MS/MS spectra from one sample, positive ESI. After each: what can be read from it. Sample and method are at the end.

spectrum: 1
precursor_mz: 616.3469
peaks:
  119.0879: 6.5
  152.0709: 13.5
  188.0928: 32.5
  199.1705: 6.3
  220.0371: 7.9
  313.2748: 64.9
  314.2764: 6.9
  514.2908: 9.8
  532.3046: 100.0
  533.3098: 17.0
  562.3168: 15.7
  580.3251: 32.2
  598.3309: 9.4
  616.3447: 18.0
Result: C27H55NO12P+; most likely C27H54NO12P as [M+H]+. No structure assigned. Eluted at 257 s.
Assigned peaks: m/z 616.3447 precursor; m/z 580.3251 C27H51NO10P+ (loss of 2 H2O); m/z 562.3168 C27H49NO9P+ (loss of 3 H2O); m/z 532.3046 C26H47NO8P+ (loss of CH8O4); m/z 313.2748 C19H37O3+; m/z 220.0371 C7H11NO5P+; m/z 199.1705 C12H23O2+; m/z 188.0928 C8H14NO4+; m/z 152.0709 C8H10NO2+
Possible structures for C27H54NO12P [M+H]+ (probability): CCCCCCCCCCCCCCCC(=O)OCC(O)COP(=O)(O)OCCNCC1(O)OCC(O)C(O)C1O 0.34; CCCCCCCCCCCCCCCC(=O)OC(CO)COP(=O)(O)OCCNCC1(O)OCC(O)C(O)C1O 0.12; something else 0.54

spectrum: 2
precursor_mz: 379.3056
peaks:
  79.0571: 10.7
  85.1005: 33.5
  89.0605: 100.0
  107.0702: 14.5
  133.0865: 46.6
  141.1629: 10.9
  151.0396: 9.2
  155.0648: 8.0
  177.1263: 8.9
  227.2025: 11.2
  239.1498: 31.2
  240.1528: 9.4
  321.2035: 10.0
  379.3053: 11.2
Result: Best ion formula, uncertain: C20H43O6+. Eluted at 258 s.
Assigned peaks: m/z 379.3053 precursor; m/z 239.1498 C10H23O6+; m/z 133.0865 C6H13O3+; m/z 107.0702 C4H11O3+; m/z 89.0605 C4H9O2+; m/z 85.1005 C6H13+
Possible structures for C20H42O6 [M+H]+ (probability): 2-[2-[2-[2-(2-decoxyethoxy)ethoxy]ethoxy]ethoxy]ethanol, CCCCCCCCCCOCCOCCOCCOCCOCCO 0.38; something else 0.62

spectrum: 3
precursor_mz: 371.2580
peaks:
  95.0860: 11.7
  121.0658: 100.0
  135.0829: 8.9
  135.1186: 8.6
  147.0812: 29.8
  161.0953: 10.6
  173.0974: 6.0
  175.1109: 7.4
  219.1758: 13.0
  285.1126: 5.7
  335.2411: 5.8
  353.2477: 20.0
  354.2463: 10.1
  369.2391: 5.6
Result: Tentatively 3-Oxochola-1,4-dien-24-oic Acid, CC(CCC(=O)O)C1CCC2C3CCC4=CC(=O)C=CC4(C)C3CCC12C (C24H34O3, [M+H]+). Class: Steroids and steroid derivatives. Eluted at 259 s.
Assigned peaks: m/z 353.2477 C24H33O2+ (loss of H2O); m/z 335.2411 C24H31O+ (loss of 2 H2O); m/z 219.1758 C15H23O+; m/z 173.0974 C12H13O+; m/z 147.0812 C10H11O+; m/z 135.1186 C10H15+; m/z 121.0658 C8H9O+; m/z 95.0860 C7H11+
Possible structures for C24H34O3 [M+H]+ (probability): 3-Oxochola-1,4-dien-24-oic Acid, CC(CCC(=O)O)C1CCC2C3CCC4=CC(=O)C=CC4(C)C3CCC12C 0.59; something else 0.41

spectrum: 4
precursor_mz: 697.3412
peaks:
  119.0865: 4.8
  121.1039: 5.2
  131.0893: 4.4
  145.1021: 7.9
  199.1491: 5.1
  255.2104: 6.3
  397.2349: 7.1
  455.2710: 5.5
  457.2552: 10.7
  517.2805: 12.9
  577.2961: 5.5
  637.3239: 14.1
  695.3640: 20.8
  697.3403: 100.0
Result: Losses from the precursor: C2H4O2 to 637.3239, C6H12O6 to 517.2805. By mass alone: 145.1021 C11H13+, 119.0865 C9H11+. Formula: undetermined. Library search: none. Eluted at 260 s.

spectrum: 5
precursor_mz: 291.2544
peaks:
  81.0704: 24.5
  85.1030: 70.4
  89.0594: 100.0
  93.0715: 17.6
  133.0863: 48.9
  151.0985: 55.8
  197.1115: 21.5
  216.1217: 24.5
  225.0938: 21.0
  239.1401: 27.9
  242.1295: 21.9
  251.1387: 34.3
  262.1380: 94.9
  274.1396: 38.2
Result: Best ion formula, uncertain: C16H35O4+. Much of the strong signal is not assigned to this ion. Eluted at 262 s.

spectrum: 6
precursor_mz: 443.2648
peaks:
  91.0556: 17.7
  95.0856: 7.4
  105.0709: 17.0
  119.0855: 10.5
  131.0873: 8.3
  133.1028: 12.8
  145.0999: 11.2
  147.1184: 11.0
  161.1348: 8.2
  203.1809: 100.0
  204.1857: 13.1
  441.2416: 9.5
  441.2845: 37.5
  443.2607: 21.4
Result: Best ion formula, uncertain: C23H39O8+. Eluted at 262 s.
Assigned peaks: m/z 203.1809 C15H23+; m/z 147.1184 C11H15+; m/z 133.1028 C10H13+; m/z 131.0873 C10H11+; m/z 119.0855 C9H11+; m/z 105.0709 C8H9+; m/z 95.0856 C7H11+; m/z 91.0556 C7H7+
Possible structures for C23H38O8 [M+H]+ (probability): Cochliobolin E, CC(=O)OCC1C2C(COC3OC(CO)C(O)C(O)C3O)=C(C)C1(C)CCC2C(C)C 0.11; something else 0.89

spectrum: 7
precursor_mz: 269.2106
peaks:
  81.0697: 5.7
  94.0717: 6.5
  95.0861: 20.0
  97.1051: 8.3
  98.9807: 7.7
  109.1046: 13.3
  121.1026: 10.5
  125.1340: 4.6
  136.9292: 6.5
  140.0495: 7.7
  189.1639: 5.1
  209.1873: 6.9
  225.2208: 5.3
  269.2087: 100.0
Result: Losses from the precursor: CO2 to 225.2208. By mass alone: 121.1026 C9H13+, 95.0861 C7H11+. Formula: undetermined. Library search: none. Eluted at 264 s.

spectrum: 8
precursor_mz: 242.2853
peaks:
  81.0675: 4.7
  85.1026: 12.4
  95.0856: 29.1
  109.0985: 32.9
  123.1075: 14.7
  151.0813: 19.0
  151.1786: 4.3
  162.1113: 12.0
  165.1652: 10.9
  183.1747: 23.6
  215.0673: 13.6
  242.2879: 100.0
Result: By mass alone: 85.1026 C6H13+. Formula: undetermined. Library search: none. Eluted at 266 s.

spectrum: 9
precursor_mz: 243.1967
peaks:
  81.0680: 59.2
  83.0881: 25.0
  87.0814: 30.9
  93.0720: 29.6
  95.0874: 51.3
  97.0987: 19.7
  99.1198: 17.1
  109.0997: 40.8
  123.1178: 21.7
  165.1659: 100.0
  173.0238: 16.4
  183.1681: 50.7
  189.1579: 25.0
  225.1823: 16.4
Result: Composition C14H27O3+; not identified further. Eluted at 267 s.

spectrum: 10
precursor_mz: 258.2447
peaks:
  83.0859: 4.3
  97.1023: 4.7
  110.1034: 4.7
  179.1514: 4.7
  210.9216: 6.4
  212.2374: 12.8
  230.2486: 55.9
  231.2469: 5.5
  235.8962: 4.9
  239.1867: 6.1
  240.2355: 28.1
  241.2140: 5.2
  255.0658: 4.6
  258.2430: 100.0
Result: C15H32NO2+; most likely C15H31NO2 as [M+H]+. No structure assigned. This scan alone may not settle the call. Eluted at 267 s.
Assigned peaks: m/z 258.2430 precursor; m/z 230.2486 C14H32NO+ (loss of CO); m/z 212.2374 C14H30N+ (loss of CH2O2); m/z 97.1023 C7H13+; m/z 83.0859 C6H11+
Possible structures for C15H31NO2 [M+H]+ (probability): Lauric isopropanolamide, CCCCCCCCCCCC(=O)NCC(C)O 0.16; something else 0.84

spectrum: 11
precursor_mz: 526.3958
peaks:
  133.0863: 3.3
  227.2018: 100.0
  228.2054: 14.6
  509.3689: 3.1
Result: [M+NH4]+ of C26H52O9; probably CCCCCCCCCCCC(=O)OCCOCCOCCOCCOCCOCCOCCO or a near isomer. Eluted at 280 s.
Assigned peaks: m/z 227.2018 C14H27O2+
Possible structures for C26H52O9 [M+NH4]+ (probability): CCCCCCCCCCCC(=O)OCCOCCOCCOCCOCCOCCOCCO 0.73; something else 0.27

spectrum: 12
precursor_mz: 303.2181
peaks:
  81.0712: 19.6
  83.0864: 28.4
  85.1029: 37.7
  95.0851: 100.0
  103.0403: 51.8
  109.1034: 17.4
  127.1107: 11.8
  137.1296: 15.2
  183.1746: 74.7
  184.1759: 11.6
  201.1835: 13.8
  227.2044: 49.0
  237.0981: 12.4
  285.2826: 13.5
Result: C16H31O5+; most likely C16H30O5 as [M+H]+. No structure assigned. This scan alone may not settle the call. Eluted at 290 s.
Assigned peaks: m/z 183.1746 C12H23O+; m/z 103.0403 C4H7O3+; m/z 95.0851 C7H11+; m/z 85.1029 C6H13+; m/z 83.0864 C6H11+; m/z 81.0712 C6H9+

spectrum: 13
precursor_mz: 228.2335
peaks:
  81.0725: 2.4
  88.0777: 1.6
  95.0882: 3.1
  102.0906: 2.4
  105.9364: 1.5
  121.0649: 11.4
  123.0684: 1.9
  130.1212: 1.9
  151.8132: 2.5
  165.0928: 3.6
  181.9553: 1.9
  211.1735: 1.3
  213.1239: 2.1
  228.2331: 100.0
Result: Best ion formula, uncertain: C14H30NO+. This scan alone may not settle the call. Eluted at 296 s.

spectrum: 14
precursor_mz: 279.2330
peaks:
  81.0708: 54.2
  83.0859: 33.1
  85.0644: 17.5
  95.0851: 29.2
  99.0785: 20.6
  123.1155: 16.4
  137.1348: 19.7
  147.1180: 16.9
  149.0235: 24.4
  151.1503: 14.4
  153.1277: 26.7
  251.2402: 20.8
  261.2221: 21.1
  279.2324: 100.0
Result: Composition C18H31O2+; not identified further. Eluted at 298 s.

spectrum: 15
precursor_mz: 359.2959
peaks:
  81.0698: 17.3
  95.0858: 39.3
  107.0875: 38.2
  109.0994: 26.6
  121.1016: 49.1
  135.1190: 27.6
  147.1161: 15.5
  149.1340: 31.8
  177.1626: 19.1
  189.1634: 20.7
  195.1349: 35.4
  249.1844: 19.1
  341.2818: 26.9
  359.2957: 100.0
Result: Composition C24H39O2+; not identified further. This scan alone may not settle the call. Eluted at 298 s.

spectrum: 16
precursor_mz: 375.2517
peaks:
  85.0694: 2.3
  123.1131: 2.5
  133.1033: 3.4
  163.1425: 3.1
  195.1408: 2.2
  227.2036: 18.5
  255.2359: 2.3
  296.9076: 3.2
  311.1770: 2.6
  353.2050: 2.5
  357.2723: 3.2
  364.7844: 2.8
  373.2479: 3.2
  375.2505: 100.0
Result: Formula: undetermined. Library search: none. Eluted at 300 s.

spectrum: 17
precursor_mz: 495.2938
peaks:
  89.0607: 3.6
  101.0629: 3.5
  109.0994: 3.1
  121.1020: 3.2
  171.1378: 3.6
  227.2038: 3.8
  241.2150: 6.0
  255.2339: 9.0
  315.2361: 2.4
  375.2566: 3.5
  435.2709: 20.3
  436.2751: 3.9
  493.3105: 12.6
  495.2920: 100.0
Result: Best ion formula, uncertain: C25H44NaO8+. Eluted at 301 s.

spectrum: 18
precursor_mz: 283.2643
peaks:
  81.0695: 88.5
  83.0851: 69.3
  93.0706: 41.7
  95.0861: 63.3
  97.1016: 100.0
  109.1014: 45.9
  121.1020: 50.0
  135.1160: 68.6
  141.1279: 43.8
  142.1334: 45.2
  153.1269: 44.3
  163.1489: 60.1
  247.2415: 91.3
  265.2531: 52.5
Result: Composition C18H35O2+; not identified further. Eluted at 322 s.

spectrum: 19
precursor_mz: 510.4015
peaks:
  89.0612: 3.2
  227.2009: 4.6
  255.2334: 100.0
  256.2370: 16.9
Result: [M+NH4]+ of C26H52O8; a weak lead is CCCCCCCCCCCCCC(=O)OCCOCCOCCOCCOCCOCCO or something close to it. Eluted at 323 s.
Assigned peaks: m/z 255.2334 C16H31O2+; m/z 227.2009 C14H27O2+
Possible structures for C26H52O8 [M+NH4]+ (probability): CCCCCCCCCCCCCC(=O)OCCOCCOCCOCCOCCOCCO 0.59; something else 0.41

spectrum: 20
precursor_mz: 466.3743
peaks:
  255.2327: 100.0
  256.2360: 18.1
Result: [M+NH4]+ of C24H48O7; a weak lead is CCCCCCCCCCCCCC(=O)OCCOCCOCCOCCOCCO or something close to it. Eluted at 326 s.
Assigned peaks: m/z 255.2327 C16H31O2+
Possible structures for C24H48O7 [M+NH4]+ (probability): CCCCCCCCCCCCCC(=O)OCCOCCOCCOCCOCCO 0.67; something else 0.33

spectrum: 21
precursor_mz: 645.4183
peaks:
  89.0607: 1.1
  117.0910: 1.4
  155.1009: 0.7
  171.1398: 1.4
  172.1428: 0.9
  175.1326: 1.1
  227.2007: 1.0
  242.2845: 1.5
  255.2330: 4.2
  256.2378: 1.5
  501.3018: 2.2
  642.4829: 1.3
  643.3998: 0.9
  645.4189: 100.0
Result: Best ion formula, uncertain: C32H62NaO11+. This scan alone may not settle the call. Eluted at 328 s.

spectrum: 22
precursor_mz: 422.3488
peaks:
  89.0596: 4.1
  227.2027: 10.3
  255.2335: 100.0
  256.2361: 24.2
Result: Composition C22H48NO6+; not identified further. Much of the strong signal is not assigned to this ion. Eluted at 331 s.

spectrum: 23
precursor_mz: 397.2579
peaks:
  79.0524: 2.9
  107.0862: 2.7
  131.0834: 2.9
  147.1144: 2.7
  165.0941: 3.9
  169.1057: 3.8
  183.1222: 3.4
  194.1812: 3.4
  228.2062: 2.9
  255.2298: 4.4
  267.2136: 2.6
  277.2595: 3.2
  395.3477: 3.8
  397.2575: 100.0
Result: Best ion formula, uncertain: C20H38NaO6+. Another ion of the same compound would help confirm this. Eluted at 333 s.

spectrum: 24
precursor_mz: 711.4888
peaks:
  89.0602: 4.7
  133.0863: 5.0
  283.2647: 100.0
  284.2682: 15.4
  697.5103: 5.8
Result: [M+H]+ of C36H70O13; a weak lead is CCCCCCCCCCCCCCCC(=O)OCCOCCOCCOCCOCCOCCOCCOCCOCCOCC(=O)O or something close to it. Eluted at 351 s.
Assigned peaks: m/z 283.2647 C18H35O2+; m/z 133.0863 C6H13O3+; m/z 89.0602 C4H9O2+
Possible structures for C36H70O13 [M+H]+ (probability): CCCCCCCCCCCCCCCC(=O)OCCOCCOCCOCCOCCOCCOCCOCCOCCOCC(=O)O 0.62; something else 0.38

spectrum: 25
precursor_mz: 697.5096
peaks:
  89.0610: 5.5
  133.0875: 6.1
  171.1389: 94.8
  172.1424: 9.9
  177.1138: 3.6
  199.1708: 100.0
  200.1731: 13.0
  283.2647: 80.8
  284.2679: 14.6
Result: Best ion formula, uncertain: C36H73O12+. Eluted at 356 s.
Assigned peaks: m/z 283.2647 C18H35O2+; m/z 199.1708 C12H23O2+; m/z 171.1389 C10H19O2+; m/z 133.0875 C6H13O3+; m/z 89.0610 C4H9O2+
Possible structures for C36H72O12 [M+H]+ (probability): CCCCCCCCCCCCCCCC(=O)OCCOCCOCCOCCOCCOCCOCCOCCOCCOCCO 0.35; CCCCCCCCOCCOCCOCCOCCOCCOCCOCCOCCOCCOCCOC(=O)CCCCCCC 0.09; CCCCCCCCCC(=O)OCCOCCOCCOCCOCCOCCOCCOCCOCCOCCOCCCCCC 0.07; something else 0.49

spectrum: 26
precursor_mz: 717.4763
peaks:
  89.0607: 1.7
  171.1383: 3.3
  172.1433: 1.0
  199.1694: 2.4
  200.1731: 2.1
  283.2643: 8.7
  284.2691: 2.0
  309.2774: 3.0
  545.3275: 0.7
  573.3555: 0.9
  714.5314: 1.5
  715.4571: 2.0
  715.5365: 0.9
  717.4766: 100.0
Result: Best ion formula, uncertain: C36H70NaO12+. This spectrum alone may not be enough to confirm it. Eluted at 358 s.
Assigned peaks: m/z 717.4766 precursor; m/z 309.2774 C18H38NaO2+; m/z 283.2643 C18H35O2+; m/z 199.1694 C12H23O2+; m/z 171.1383 C10H19O2+; m/z 89.0607 C4H9O2+
Possible structures for C36H70O12 [M+Na]+ (probability): CCCCCCCCCCCCCCCCCC(=O)OCCOCCOCCOCCOCCOCCOCCOCCOCC(=O)O 0.23; something else 0.77

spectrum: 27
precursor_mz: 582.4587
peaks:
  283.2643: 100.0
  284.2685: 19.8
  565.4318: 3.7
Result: [M+NH4]+ of C30H60O9; probably CCCCCCCCCCCCCCCC(=O)OCCOCCOCCOCCOCCOCCOCCO or a near isomer. Class: Fatty Acyls. Eluted at 358 s.
Assigned peaks: m/z 283.2643 C18H35O2+
Possible structures for C30H60O9 [M+NH4]+ (probability): CCCCCCCCCCCCCCCC(=O)OCCOCCOCCOCCOCCOCCOCCO 0.75; something else 0.25

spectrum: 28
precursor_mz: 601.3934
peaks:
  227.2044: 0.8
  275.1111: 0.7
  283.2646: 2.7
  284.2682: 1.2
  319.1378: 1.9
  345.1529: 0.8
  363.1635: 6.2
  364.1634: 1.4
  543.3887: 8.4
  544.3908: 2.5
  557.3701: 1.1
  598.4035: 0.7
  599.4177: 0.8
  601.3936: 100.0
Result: [M+Na]+ of C30H58O10; probably CCCCCCCCCCCCCCCC(=O)OCCOCCOCCOCCOCCOCCOCC(=O)O or a near isomer. Eluted at 359 s.
Assigned peaks: m/z 601.3936 precursor; m/z 363.1635 C14H28NaO9+; m/z 345.1529 C14H26NaO8+; m/z 319.1378 C12H24NaO8+; m/z 283.2646 C18H35O2+; m/z 275.1111 C10H20NaO7+
Possible structures for C30H58O10 [M+Na]+ (probability): CCCCCCCCCCCCCCCC(=O)OCCOCCOCCOCCOCCOCCOCC(=O)O 0.74; something else 0.26

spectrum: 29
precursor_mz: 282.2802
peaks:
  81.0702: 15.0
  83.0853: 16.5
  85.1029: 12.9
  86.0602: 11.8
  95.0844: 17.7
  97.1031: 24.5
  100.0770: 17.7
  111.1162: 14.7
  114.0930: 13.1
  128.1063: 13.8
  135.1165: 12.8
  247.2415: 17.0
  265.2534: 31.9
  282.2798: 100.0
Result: A weak lead: FA 18:1 amide, C18H35NO, [M+H]+. Eluted at 361 s.

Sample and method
Source: Homo sapiens
MS platform: maXis
Method: RP C18 LC-MS/MS positive, maXis qTOF
Material: feces (swab extract)
Extract: 90% ethanol
Title: AMG 500 antibiotics 09222016
Accession: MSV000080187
